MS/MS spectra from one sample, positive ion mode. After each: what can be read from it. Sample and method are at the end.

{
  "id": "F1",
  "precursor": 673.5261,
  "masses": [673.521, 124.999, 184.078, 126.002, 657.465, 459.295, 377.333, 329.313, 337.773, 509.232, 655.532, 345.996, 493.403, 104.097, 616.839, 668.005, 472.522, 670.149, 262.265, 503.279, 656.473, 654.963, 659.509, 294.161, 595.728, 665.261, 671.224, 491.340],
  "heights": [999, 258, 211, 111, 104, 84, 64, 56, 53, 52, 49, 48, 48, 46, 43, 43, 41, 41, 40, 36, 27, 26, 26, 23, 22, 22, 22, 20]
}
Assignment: Tentative composition C37H74N2O6P+. Retention time: 1304 s.

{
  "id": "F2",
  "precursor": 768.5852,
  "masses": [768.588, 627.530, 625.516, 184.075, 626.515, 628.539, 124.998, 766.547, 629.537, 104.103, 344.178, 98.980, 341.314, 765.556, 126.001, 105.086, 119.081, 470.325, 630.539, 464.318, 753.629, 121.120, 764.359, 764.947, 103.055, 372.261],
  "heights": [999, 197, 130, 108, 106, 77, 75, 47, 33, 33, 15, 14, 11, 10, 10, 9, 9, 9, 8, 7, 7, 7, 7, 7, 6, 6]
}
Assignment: Tentatively the lipid PC O-36:4 (C44H82NO7P, [M+H]+). Confidence 0.57. Retention time: 1410 s.
Peak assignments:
- 124.998 C2H6O4P+
- 184.075 C12H10NO+
- 470.325 C22H49NO7P+
- 628.539 C37H75NO4P+
- 768.588 C44H83NO7P+ precursor

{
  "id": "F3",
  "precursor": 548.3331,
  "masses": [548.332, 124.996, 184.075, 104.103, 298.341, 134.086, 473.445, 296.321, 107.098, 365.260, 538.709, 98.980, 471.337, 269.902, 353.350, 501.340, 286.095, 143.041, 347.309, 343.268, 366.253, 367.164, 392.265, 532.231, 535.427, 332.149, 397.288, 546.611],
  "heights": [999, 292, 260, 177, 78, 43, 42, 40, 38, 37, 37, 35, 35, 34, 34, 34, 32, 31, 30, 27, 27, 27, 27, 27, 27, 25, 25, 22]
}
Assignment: Tentative composition C27H51NO8P+. Retention time: 1394 s.

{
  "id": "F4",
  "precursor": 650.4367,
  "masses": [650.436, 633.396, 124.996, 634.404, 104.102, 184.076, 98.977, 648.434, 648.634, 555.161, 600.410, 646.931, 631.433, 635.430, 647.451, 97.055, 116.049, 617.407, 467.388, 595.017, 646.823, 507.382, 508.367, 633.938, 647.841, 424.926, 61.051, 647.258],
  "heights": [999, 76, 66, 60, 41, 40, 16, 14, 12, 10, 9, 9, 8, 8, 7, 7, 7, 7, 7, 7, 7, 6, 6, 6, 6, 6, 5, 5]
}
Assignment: Tentative composition C33H65NO9P+. Retention time: 1446 s.

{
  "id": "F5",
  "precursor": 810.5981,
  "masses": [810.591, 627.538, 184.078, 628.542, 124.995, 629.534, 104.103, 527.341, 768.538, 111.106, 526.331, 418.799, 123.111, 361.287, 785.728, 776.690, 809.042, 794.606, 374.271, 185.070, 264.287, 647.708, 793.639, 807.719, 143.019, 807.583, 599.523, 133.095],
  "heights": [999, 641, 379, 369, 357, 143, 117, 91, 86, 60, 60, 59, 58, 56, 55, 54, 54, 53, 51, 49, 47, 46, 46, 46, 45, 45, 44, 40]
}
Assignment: Likely formula C46H84NO8P ([M+H]+, ion C46H85NO8P+). Retention time: 1364 s.

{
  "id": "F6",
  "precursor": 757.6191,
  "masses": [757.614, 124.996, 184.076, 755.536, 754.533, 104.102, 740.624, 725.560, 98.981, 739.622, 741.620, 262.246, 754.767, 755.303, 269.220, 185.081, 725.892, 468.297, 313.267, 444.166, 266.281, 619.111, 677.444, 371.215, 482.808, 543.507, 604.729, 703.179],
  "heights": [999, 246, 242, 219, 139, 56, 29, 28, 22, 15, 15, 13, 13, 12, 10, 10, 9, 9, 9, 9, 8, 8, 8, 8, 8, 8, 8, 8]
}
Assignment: Tentative composition C43H86N2O6P+. Retention time: 1305 s.

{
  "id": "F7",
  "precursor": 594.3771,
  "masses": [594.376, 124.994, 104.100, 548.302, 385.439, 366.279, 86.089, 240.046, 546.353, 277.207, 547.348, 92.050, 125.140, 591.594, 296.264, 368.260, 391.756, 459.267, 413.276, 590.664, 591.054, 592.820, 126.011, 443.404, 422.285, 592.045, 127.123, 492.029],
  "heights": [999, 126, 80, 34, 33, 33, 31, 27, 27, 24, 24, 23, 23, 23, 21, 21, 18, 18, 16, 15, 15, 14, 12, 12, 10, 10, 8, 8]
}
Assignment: By mass alone: 127.123 C7H15N2+, 92.050 C6H6N+. No confident formula. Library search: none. Retention time: 1343 s.

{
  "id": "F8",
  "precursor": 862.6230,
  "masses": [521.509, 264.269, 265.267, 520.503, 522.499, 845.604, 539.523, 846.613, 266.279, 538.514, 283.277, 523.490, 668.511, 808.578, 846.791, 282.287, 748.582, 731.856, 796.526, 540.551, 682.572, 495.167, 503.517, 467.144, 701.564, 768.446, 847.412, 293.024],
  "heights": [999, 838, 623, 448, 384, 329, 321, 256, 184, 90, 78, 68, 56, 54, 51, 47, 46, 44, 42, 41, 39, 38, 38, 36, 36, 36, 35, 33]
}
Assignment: Ion formula C46H88NO13+; adduct and structure open. Class: Sphingolipids. Confidence 0.94. Retention time: 1438 s.
Peak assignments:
- 264.269 C18H34N+
- 520.503 C34H66NO2+
- 538.514 C34H68NO3+
- 540.551 C38H70N+
- 668.511 C38H70NO8+
- 808.578 C42H82NO13+ loss of C4H6
- 845.604 C46H85O13+ loss of NH3

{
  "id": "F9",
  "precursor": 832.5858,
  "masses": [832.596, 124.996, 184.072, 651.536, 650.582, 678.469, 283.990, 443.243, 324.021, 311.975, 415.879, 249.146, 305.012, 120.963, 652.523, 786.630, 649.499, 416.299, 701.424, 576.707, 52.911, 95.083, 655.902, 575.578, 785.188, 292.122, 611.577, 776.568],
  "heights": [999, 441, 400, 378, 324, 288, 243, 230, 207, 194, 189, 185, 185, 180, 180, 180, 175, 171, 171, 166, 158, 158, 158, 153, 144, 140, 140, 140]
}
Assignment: Tentative composition C46H84NNaO8P+. Another ion of the same compound would help confirm this. Retention time: 1276 s.

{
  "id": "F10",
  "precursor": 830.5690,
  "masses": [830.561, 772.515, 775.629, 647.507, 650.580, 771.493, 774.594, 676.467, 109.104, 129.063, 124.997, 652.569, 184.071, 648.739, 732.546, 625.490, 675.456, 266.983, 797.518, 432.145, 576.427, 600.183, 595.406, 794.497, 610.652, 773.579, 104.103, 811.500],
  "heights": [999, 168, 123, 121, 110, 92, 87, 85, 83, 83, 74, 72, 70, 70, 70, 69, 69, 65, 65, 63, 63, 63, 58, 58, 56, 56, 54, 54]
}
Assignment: Tentative composition C46H82NNaO8P+. Another ion of the same compound would help confirm this. Retention time: 1409 s.

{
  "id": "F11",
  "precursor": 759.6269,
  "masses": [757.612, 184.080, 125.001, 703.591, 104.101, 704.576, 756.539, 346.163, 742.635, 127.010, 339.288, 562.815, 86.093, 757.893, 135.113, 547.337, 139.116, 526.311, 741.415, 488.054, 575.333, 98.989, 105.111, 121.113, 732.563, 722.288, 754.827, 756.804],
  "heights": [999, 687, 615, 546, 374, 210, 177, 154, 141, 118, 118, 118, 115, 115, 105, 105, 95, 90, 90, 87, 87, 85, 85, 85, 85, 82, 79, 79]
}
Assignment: Tentative composition C43H88N2O6P+. This scan alone may not settle the call. Retention time: 1344 s.

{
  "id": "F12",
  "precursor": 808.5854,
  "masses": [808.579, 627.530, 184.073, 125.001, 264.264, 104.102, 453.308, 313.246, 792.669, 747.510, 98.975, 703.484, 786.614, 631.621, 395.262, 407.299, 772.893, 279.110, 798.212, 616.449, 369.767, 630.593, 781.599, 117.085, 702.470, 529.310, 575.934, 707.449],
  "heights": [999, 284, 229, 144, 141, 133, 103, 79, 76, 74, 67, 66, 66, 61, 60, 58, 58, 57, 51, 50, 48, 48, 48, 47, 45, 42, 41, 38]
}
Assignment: Tentatively the lipid PC 36:2 (C44H84NO8P, [M+Na]+). Another ion of the same compound would help confirm this. Confidence 0.62. Retention time: 1446 s.
Peak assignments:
- 264.264 C16H35NNa+
- 279.110 C13H21NaO3P+
- 313.246 C20H34NaO+
- 808.579 C44H84NNaO8P+ precursor

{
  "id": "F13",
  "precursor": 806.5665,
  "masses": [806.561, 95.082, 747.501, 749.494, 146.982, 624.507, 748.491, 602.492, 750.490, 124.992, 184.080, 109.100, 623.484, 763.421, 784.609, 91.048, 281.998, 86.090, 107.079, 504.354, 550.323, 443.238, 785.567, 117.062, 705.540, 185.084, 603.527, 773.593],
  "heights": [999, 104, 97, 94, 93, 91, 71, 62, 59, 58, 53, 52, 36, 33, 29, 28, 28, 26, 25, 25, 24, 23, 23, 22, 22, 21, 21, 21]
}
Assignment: Tentatively the lipid PC O-36:4;O (C44H82NO8P, [M+Na]+). Confidence 0.57. Retention time: 1299 s.
Peak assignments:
- 109.100 C8H13+
- 550.323 C28H50NNaO6P+
- 748.491 C40H72NNaO8P+ loss of C4H10
- 806.561 C44H82NNaO8P+ precursor

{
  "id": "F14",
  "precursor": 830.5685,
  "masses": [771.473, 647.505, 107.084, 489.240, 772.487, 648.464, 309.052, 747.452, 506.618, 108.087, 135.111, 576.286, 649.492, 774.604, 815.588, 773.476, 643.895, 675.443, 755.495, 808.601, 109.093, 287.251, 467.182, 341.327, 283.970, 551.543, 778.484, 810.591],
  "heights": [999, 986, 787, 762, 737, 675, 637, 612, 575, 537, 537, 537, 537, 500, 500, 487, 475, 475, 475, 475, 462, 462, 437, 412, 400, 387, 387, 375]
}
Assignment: Tentative composition C46H82NNaO8P+. Another ion of the same compound would help confirm this. Retention time: 1400 s.

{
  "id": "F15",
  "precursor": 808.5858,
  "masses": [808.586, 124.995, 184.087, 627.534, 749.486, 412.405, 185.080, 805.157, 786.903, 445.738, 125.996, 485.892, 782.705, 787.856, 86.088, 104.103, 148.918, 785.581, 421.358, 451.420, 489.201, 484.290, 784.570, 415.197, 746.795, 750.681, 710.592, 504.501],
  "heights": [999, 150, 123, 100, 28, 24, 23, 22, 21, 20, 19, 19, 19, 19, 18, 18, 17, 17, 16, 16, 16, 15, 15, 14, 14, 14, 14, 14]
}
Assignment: Tentative composition C46H83NO8P+. This scan alone may not settle the call. Retention time: 1384 s.

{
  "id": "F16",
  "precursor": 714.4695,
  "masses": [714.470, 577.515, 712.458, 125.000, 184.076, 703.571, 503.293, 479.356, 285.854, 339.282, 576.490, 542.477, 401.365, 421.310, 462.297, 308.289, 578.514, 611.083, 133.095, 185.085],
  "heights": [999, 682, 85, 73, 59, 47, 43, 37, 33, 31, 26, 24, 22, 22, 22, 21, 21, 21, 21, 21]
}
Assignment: Probably PS 32:2, C38H70NO10P, as [M+H-H2O]+. Confidence 0.74. Retention time: 1370 s.
Peak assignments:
- 125.000 C2H6O4P+
- 184.076 C12H10NO+
- 577.515 C37H69O4+
- 714.470 C38H69NO9P+ precursor

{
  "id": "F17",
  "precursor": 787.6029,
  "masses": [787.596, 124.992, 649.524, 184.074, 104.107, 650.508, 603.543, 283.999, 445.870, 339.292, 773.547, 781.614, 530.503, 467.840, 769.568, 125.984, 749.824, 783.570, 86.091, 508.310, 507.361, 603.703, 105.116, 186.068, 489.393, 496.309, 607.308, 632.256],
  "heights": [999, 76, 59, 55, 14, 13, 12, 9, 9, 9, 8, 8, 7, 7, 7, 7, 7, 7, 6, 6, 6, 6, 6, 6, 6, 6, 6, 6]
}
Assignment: Tentative composition C44H85NO8P+. The selected precursor is its M+1 isotope peak. Retention time: 1320 s.

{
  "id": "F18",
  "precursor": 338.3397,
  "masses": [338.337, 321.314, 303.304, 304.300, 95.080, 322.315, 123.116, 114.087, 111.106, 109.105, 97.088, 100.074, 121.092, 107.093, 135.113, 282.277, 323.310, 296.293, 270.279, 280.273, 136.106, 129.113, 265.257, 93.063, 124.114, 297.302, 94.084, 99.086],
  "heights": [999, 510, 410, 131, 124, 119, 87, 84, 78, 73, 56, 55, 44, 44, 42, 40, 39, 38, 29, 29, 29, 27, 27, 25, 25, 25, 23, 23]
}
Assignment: Likely formula C22H43NO ([M+H]+, ion C22H44NO+). Confidence 0.77. Retention time: 1374 s.
Peak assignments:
- 100.074 C5H10NO+
- 123.116 C9H15+
- 270.279 C17H36NO+ loss of C5H8
- 282.277 C18H36NO+ loss of C4H8
- 296.293 C19H38NO+ loss of C3H6
- 303.304 C22H39+ loss of H2O + NH3
- 304.300 C21H38N+ loss of CH6O
- 321.314 C22H41O+ loss of NH3
- 338.337 C22H44NO+ precursor

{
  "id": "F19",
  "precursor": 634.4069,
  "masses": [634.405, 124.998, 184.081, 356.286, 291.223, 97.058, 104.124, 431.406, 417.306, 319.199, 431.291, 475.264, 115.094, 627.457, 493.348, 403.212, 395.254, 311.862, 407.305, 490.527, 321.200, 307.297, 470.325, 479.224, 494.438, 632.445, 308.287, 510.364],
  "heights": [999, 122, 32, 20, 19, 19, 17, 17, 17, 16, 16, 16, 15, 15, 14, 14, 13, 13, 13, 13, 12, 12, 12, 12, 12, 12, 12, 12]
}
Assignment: Tentatively the lipid PS 26:0 (C32H62NO10P, [M+H-H2O]+). This scan alone may not settle the call. Confidence 0.52. Retention time: 1336 s.
Peak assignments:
- 124.998 C2H6O4P+
- 184.081 C5H14NO6+
- 307.297 C21H39O+
- 319.199 C16H32O4P+
- 395.254 C19H40O6P+
- 431.291 C23H44O5P+
- 431.406 C26H55O4+
- 493.348 C29H49O6+
- 634.405 C32H61NO9P+ precursor

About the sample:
Sample origin: Homo sapiens
MS platform: micrOTOF-Q II
Preparation in this study: Venous blood extracted with acetonitrile-methanol (1:1); reverse phase C18 LC, electrospray positive mode on a micrOTOF-Q II.
Method: reverse phase C18, ESI positive, micrOTOF-Q II
Extract: acetonitrile-methanol (1:1)
Clinical group: COVID-19 (SARS-CoV-2), hospitalized
Material: blood
Dataset: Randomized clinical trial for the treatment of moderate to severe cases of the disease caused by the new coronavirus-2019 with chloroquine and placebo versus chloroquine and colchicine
